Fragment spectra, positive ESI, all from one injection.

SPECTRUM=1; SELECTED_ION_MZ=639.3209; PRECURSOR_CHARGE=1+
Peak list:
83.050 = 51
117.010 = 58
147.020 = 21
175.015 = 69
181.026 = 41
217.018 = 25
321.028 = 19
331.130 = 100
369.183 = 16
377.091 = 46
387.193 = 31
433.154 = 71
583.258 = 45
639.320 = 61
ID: Fragments with one fitting formula: 83.050 C5H7O+. Observed at 293 s.

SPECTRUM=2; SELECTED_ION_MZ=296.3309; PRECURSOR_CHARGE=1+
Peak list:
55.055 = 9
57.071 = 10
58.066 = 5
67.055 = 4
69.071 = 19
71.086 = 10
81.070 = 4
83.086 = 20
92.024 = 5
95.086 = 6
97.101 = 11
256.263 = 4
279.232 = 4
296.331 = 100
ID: C20H42N+; most likely C20H41N as [M+H]+. No structure assigned. (p = 0.84). Observed at 293 s.
Peak assignments: 296.331: C20H42N+ (precursor); 97.101: C7H13+ (C13H29N lost); 95.086: C7H11+; 83.086: C6H11+; 81.070: C6H9+; 71.086: C5H11+; 69.071: C5H9+; 67.055: C5H7+; 58.066: C3H8N+; 57.071: C4H9+; 55.055: C4H7+

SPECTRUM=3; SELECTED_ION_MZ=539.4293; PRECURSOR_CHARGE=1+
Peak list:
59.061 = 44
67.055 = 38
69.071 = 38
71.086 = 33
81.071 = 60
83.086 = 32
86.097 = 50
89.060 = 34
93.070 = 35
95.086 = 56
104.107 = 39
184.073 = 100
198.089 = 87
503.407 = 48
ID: Fragments with one fitting formula: 104.107 C5H14NO+, 95.086 C7H11+, 93.070 C7H9+, 89.060 C4H9O2+, 86.097 C5H12N+, 83.086 C6H11+, 81.071 C6H9+, 71.086 C5H11+, 69.071 C5H9+. Possible markers: 104.107 (choline), 89.060 (polyethylene glycol unit). Observed at 305 s.

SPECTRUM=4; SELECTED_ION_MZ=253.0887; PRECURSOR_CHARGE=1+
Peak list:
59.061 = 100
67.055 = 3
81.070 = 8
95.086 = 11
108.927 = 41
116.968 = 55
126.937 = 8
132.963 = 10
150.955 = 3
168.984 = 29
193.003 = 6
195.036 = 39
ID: Fragments with one fitting formula: 95.086 C7H11+, 81.070 C6H9+. Observed at 288 s.

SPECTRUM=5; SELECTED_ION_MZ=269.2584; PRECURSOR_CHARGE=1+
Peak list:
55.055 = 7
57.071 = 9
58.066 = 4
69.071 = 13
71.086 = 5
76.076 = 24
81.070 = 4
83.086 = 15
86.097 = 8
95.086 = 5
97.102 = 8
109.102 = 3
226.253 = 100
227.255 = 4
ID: Best ion formula, uncertain: C16H33N2O+. (p = 0.66). Observed at 292 s.
Peak assignments: 226.253: C15H32N+ (HNCO lost); 97.102: C7H13+ (C9H20N2O lost); 95.086: C7H11+ (C9H22N2O lost); 86.097: C5H12N+ (C11H21NO lost); 83.086: C6H11+ (C10H22N2O lost); 81.070: C6H9+ (C10H24N2O lost); 76.076: C3H10NO+ (C13H23N lost); 71.086: C5H11+ (C11H22N2O lost); 69.071: C5H9+; 57.071: C4H9+; 55.055: C4H7+

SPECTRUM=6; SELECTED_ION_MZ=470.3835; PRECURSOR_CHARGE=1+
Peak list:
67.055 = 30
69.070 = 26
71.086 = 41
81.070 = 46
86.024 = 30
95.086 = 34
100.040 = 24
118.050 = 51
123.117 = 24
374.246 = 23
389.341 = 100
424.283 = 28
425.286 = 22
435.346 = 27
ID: Best ion formula, uncertain: C27H52NO5+. (p = 0.80). Observed at 292 s.
Peak assignments: 123.117: C9H15+; 95.086: C7H11+; 81.070: C6H9+; 71.086: C5H11+; 69.070: C5H9+; 67.055: C5H7+

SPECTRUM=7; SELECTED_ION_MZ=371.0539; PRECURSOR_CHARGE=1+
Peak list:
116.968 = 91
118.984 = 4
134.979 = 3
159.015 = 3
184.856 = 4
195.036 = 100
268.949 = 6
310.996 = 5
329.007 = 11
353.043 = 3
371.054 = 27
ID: Likely metal adduct ion. (p = 0.78). Observed at 303 s.

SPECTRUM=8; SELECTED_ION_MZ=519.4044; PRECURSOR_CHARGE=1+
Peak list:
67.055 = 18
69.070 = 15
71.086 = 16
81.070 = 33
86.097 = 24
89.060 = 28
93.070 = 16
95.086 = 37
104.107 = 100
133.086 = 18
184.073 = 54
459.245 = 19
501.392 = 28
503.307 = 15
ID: Fragments with one fitting formula: 133.086 C6H13O3+, 104.107 C5H14NO+, 95.086 C7H11+, 93.070 C7H9+, 89.060 C4H9O2+, 86.097 C5H12N+, 81.070 C6H9+, 71.086 C5H11+, 69.070 C5H9+, 67.055 C5H7+. Possible markers: 133.086 (polyethylene glycol unit), 104.107 (choline), 89.060 (polyethylene glycol unit). Observed at 291 s.

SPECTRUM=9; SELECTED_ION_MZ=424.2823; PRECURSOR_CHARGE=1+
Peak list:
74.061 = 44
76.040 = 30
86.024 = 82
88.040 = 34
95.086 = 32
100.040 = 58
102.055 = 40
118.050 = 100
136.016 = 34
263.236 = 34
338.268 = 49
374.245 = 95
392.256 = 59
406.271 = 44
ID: Fragments with one fitting formula: 118.050 C4H8NO3+, 102.055 C4H8NO2+, 100.040 C4H6NO2+, 95.086 C7H11+, 88.040 C3H6NO2+, 86.024 C3H4NO2+, 76.040 C2H6NO2+, 74.061 C3H8NO+. Observed at 294 s.

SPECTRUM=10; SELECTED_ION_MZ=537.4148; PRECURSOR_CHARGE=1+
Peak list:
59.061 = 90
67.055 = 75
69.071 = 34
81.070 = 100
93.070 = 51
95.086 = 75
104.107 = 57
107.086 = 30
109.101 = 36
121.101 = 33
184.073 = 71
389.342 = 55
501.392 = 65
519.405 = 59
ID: Mass differences fit H2O to 519.405. Fragments with one fitting formula: 121.101 C9H13+, 109.101 C8H13+, 107.086 C8H11+, 104.107 C5H14NO+, 95.086 C7H11+, 93.070 C7H9+, 81.070 C6H9+. Possible markers: 104.107 (choline). Observed at 288 s.

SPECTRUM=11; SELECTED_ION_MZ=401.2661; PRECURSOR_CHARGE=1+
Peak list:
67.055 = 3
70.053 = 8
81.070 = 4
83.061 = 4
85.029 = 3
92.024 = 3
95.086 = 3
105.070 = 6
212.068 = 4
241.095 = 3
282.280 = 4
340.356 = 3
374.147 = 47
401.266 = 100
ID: The ion is C23H38NaO4+. This ion alone may not settle the call. Observed at 290 s.

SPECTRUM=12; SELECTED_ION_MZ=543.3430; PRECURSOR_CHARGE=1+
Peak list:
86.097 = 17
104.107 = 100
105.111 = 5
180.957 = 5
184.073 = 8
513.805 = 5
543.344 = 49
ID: Fragments with one fitting formula: 104.107 C5H14NO+, 86.097 C5H12N+. Possible markers: 104.107 (choline). Candidate ion formulas, none certain: C31H47N2O6+, score 0.34. Observed at 301 s.

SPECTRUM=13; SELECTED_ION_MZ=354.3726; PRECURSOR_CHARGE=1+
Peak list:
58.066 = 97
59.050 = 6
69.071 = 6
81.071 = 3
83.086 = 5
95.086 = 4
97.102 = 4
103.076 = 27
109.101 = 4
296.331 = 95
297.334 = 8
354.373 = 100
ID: Best ion formula, uncertain: C23H48NO+. A better scan would help confirm this. Observed at 302 s.

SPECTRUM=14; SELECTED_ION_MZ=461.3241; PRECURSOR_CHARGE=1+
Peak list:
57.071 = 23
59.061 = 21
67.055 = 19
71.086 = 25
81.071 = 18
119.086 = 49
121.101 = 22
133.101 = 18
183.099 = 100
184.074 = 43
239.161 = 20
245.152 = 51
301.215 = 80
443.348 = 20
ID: Fragments with one fitting formula: 133.101 C10H13+, 121.101 C9H13+, 119.086 C9H11+, 81.071 C6H9+, 71.086 C5H11+. Observed at 292 s.

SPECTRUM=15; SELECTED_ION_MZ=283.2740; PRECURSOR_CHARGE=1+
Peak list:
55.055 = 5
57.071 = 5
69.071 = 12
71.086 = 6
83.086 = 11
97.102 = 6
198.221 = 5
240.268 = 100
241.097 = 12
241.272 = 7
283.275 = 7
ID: C17H35N2O+; most likely C17H34N2O as [M+H]+. No structure assigned. Observed at 309 s.

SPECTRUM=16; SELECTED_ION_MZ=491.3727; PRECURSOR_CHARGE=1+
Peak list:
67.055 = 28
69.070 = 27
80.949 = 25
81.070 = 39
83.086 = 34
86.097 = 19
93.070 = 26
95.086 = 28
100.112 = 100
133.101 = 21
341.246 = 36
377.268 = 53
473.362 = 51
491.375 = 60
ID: Fragments with one fitting formula: 133.101 C10H13+, 100.112 C6H14N+, 95.086 C7H11+, 93.070 C7H9+, 86.097 C5H12N+, 83.086 C6H11+, 81.070 C6H9+, 69.070 C5H9+, 67.055 C5H7+. Possible markers: 86.097 (leucine or isoleucine immonium). Observed at 288 s.

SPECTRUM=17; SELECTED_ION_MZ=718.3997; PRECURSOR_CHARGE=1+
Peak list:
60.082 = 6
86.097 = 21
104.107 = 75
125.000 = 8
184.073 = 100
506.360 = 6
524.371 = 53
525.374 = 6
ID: Fragments with one fitting formula: 104.107 C5H14NO+, 86.097 C5H12N+. Possible markers: 104.107 (choline). Observed at 294 s.

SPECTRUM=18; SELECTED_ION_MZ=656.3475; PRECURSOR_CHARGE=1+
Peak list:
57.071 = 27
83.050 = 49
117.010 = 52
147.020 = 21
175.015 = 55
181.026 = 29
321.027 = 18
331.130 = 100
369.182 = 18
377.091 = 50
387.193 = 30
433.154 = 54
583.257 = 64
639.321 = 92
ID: Fragments with one fitting formula: 83.050 C5H7O+. Observed at 294 s.

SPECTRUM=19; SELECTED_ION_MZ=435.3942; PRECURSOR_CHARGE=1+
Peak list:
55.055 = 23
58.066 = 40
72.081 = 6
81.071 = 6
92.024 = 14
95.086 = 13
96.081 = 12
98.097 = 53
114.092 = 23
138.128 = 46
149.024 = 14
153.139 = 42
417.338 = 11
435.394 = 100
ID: Best ion formula, uncertain: C27H51N2O2+. The call may need more than this one scan. (p = 0.57). Observed at 296 s.
Peak assignments: 435.394: C27H51N2O2+ (precursor); 153.139: C9H17N2+; 138.128: C9H16N+; 114.092: C6H12NO+; 98.097: C6H12N+; 96.081: C6H10N+; 95.086: C7H11+; 81.071: C6H9+; 72.081: C4H10N+; 58.066: C3H8N+; 55.055: C4H7+

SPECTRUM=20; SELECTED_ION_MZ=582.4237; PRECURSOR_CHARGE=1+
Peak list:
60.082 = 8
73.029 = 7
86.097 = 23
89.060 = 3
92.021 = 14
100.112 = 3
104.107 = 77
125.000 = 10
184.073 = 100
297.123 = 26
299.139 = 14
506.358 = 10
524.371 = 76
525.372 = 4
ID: Fragments with one fitting formula: 104.107 C5H14NO+, 86.097 C5H12N+, 73.029 C3H5O2+. Possible markers: 104.107 (choline). Observed at 305 s.

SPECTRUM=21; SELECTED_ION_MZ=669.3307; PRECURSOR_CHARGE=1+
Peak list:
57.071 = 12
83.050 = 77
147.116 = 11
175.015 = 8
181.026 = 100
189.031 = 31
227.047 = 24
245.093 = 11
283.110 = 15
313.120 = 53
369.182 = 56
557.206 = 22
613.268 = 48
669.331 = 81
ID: C34H55O9P2+; most likely C34H54O9P2 as [M+H]+. No structure assigned. (p = 0.85). Observed at 297 s.
Possible structures for C34H54O9P2 [M+H]+ (probability): COP(=O)(OCC1(CO)COP(=O)(Oc2ccc(C(C)(C)C)cc2C(C)(C)C)OC1)Oc1ccc(C(C)(C)C)cc1C(C)(C)C (in silico): 0.19; not listed: 0.81
Peak assignments: 669.331: C34H55O9P2+ (precursor); 283.110: C14H20O4P+; 245.093: C11H18O4P+; 227.047: C10H12O4P+; 189.031: C7H10O4P+; 181.026: C5H10O5P+; 175.015: C6H8O4P+; 147.116: C11H15+; 83.050: C5H7O+; 57.071: C4H9+

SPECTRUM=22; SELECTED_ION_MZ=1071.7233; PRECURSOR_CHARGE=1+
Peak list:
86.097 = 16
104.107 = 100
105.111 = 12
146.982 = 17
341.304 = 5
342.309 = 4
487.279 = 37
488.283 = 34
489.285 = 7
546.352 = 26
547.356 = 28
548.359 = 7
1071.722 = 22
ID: The ion is C52H108N2NaO14P2+. The selected precursor is its M+2 isotope peak. (p = 0.94). Observed at 302 s.

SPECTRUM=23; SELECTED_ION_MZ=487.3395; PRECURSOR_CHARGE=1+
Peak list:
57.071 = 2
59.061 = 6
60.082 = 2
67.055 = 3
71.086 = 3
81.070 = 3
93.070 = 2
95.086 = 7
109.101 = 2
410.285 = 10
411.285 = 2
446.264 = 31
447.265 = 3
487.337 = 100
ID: Fragments with one fitting formula: 109.101 C8H13+, 95.086 C7H11+, 93.070 C7H9+, 81.070 C6H9+, 71.086 C5H11+, 67.055 C5H7+, 59.061 C2H7N2+, 57.071 C4H9+. Observed at 291 s.

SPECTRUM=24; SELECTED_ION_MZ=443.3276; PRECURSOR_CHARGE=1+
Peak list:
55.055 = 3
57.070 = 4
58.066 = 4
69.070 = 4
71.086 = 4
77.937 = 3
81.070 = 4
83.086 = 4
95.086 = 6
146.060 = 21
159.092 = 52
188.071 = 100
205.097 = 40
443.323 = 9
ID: Tentatively C16:0 N-Acyl Tryptophan, CCCCCCCCCCCCCCCC(=O)NC(Cc1c[nH]c2ccccc12)C(=O)O or a related isomer (C27H42N2O3, [M+H]+). Likely class: Carboxylic acids and derivatives. (p = 0.67). Observed at 304 s.
Possible structures for C27H42N2O3 [M+H]+ (probability): C16:0 N-Acyl Tryptophan, CCCCCCCCCCCCCCCC(=O)NC(Cc1c[nH]c2ccccc12)C(=O)O: 0.67; not listed: 0.33
Peak assignments: 443.323: C27H43N2O3+ (precursor); 188.071: C11H10NO2+; 159.092: C10H11N2+; 146.060: C9H8NO+; 95.086: C7H11+; 71.086: C5H11+; 57.070: C4H9+

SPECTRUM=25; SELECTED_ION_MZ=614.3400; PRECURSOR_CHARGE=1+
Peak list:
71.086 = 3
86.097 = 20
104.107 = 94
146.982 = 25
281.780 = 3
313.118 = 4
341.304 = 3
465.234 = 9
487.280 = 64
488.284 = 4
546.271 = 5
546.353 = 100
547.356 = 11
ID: Fragments with one fitting formula: 104.107 C5H14NO+, 86.097 C5H12N+. Possible markers: 104.107 (choline). Observed at 296 s.

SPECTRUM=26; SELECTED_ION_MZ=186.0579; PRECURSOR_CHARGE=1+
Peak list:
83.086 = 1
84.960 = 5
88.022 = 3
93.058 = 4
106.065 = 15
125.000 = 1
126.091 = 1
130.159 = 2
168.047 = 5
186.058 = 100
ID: Best ion formula, uncertain: C8H12NO2S+. (p = 0.62). Observed at 306 s.
Peak assignments: 186.058: C8H12NO2S+ (precursor); 168.047: C8H10NOS+ (H2O lost); 126.091: C7H12NO+ (COS lost); 106.065: C7H8N+ (CH4O2S lost); 93.058: C6H7N+•; 88.022: C3H6NS+ (C5H6O2 lost); 83.086: C6H11+ (C2HNO2S lost)

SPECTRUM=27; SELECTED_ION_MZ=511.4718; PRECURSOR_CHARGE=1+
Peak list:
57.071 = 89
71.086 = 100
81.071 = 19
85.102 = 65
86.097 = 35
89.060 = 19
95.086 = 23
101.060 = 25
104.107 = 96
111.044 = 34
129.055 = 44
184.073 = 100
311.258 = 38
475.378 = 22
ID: Fragments with one fitting formula: 129.055 C6H9O3+, 111.044 C6H7O2+, 104.107 C5H14NO+, 101.060 C5H9O2+, 95.086 C7H11+, 89.060 C4H9O2+, 86.097 C5H12N+, 85.102 C6H13+, 81.071 C6H9+, 71.086 C5H11+. Possible markers: 104.107 (choline), 89.060 (polyethylene glycol unit). Observed at 287 s.

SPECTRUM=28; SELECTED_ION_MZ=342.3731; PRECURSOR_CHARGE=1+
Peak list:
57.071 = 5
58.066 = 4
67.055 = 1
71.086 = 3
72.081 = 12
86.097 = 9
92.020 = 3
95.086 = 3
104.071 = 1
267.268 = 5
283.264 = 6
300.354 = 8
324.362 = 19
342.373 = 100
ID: C22H48NO+; most likely C22H47NO as [M+H]+. No structure assigned. Observed at 308 s.

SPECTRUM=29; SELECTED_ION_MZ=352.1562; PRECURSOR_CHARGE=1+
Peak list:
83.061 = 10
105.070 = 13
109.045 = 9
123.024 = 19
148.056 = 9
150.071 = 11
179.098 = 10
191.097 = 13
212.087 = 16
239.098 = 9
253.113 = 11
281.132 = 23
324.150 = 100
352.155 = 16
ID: Fragments with one fitting formula: 105.070 C8H9+, 83.061 C4H7N2+. Observed at 305 s.

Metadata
Organism or sample type: Homo sapiens
MS platform: Q-Exactive MS
Study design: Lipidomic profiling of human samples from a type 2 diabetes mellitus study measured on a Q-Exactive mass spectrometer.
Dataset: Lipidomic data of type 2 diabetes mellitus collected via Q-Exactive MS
